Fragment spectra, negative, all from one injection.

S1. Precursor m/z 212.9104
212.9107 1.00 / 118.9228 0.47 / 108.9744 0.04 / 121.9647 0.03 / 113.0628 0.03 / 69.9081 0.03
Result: Reads as inorganic or metal-containing ion. Observed at 846 s. CE 21.5.

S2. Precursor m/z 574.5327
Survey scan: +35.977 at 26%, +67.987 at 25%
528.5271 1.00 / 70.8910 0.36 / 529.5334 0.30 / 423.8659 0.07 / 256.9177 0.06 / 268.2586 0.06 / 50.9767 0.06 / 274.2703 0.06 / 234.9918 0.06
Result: Reads as inorganic or metal-containing ion. Observed at 846 s. CE 21.5.

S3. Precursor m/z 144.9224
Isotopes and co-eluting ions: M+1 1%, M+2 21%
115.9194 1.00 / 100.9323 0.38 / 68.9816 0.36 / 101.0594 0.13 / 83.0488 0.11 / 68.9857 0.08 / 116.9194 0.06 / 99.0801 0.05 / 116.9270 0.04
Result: Reads as inorganic or metal-containing ion. Observed at 846 s. CE 21.5.

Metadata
Species: Solanum lycopersicum
MS platform: Thermo Q Exactive Plus Orbitrap
Study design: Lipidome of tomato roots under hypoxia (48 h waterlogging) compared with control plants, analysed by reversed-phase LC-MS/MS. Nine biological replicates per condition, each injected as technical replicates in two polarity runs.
Method: C30 reversed phase, negative mode
Material: roots
Treatment: control (no waterlogging)
Strain: Moneymaker
Extract: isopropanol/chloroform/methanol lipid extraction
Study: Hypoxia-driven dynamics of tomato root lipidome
